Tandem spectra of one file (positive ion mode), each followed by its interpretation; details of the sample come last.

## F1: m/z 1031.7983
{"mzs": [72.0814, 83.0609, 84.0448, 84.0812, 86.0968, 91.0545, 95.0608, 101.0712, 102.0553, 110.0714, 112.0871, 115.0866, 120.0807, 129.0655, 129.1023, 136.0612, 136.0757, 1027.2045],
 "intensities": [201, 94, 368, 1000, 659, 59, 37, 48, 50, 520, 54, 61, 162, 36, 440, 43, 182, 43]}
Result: By mass alone: 136.0757 C8H10NO+, 129.1023 C6H13N2O+, 120.0807 C8H10N+, 115.0866 C5H11N2O+, 112.0871 C5H10N3+, 110.0714 C5H8N3+, 91.0545 C7H7+, 86.0968 C5H12N+, 84.0812 C5H10N+, 84.0448 C4H6NO+, 83.0609 C4H7N2+, 72.0814 C4H10N+. Often a marker: 136.0757 (tyrosine immonium), 120.0807 (phenylalanine immonium), 110.0714 (histidine immonium); isomers are possible. Formula: undetermined. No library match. Elutes at 366 s.

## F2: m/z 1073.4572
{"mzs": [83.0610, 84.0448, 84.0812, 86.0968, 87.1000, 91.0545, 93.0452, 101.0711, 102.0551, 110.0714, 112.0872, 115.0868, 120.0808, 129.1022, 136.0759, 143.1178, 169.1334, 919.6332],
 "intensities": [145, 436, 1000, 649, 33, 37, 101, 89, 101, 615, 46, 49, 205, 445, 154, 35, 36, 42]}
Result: By mass alone: 136.0759 C8H10NO+, 120.0808 C8H10N+, 110.0714 C5H8N3+, 102.0551 C4H8NO2+, 101.0711 C4H9N2O+, 93.0452 C5H5N2+, 86.0968 C5H12N+, 84.0812 C5H10N+, 84.0448 C4H6NO+, 83.0610 C4H7N2+. Often a marker: 136.0759 (tyrosine immonium), 120.0808 (phenylalanine immonium), 110.0714 (histidine immonium); isomers are possible. Formula: undetermined. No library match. Elutes at 366 s.

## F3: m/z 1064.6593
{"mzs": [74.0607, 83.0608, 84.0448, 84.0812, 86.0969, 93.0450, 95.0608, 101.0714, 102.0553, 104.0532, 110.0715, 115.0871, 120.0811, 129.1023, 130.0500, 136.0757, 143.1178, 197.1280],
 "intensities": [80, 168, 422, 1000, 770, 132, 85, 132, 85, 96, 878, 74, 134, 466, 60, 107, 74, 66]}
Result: By mass alone: 143.1178 C7H15N2O+, 136.0757 C8H10NO+, 130.0500 C5H8NO3+, 129.1023 C6H13N2O+, 120.0811 C8H10N+, 115.0871 C5H11N2O+, 102.0553 C4H8NO2+, 101.0714 C4H9N2O+, 95.0608 C5H7N2+, 93.0450 C5H5N2+, 86.0969 C5H12N+, 84.0812 C5H10N+, 84.0448 C4H6NO+, 83.0608 C4H7N2+, 74.0607 C3H8NO+. Often a marker: 86.0969 (leucine or isoleucine immonium), 84.0812 (lysine or pipecolate immonium), 84.0448 (glutamate or glutamine fragment); isomers are possible. Formula: undetermined. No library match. Elutes at 367 s.

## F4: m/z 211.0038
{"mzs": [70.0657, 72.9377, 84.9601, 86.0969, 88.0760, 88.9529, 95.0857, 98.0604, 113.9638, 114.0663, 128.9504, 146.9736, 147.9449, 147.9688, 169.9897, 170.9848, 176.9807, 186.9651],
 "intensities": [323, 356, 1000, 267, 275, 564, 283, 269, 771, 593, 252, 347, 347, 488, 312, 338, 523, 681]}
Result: Formula: undetermined. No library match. Elutes at 371 s.

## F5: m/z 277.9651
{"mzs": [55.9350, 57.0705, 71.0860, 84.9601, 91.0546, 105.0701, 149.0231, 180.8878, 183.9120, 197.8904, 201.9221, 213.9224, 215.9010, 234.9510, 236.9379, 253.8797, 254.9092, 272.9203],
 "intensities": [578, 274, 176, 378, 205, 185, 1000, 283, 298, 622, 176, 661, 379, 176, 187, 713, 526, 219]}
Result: Likely inorganic or metal-containing ion. Elutes at 390 s.

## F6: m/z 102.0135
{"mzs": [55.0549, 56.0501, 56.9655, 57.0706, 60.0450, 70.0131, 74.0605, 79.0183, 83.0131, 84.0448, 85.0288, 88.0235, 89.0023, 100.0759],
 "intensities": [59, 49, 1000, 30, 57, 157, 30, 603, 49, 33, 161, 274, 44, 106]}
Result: Formula: undetermined. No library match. Elutes at 401 s.

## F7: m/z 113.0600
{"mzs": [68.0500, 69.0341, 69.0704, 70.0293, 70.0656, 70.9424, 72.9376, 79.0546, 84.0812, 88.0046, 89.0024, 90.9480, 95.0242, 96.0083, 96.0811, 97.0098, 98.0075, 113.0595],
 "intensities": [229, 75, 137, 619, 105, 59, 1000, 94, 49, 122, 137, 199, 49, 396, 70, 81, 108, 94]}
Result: Mass differences fit CO2 to 69.0704. By mass alone: 79.0546 C6H7+, 70.0293 C3H4NO+, 69.0704 C5H9+, 69.0341 C4H5O+, 68.0500 C4H6N+. Formula: undetermined. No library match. Elutes at 402 s.

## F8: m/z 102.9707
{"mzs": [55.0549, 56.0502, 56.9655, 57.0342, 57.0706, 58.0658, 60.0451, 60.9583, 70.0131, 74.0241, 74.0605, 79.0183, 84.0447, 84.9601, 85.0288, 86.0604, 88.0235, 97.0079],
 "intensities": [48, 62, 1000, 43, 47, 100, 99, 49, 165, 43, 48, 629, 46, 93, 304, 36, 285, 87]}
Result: Mass differences fit CH2O2 to 56.9655. Formula: undetermined. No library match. Elutes at 421 s.

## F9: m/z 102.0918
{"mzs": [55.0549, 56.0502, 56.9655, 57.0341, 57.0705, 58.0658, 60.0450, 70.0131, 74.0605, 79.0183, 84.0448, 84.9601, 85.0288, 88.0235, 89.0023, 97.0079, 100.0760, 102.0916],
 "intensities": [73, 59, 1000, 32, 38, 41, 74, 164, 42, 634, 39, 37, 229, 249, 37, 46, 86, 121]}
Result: Ion formula probably C5H12NO+. Some main peaks are unassigned, so the spectrum may be mixed. Elutes at 450 s.

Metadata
Mass spectrometer: Q Exactive Plus
Method: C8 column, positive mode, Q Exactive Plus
Run type: pooled QC
Study: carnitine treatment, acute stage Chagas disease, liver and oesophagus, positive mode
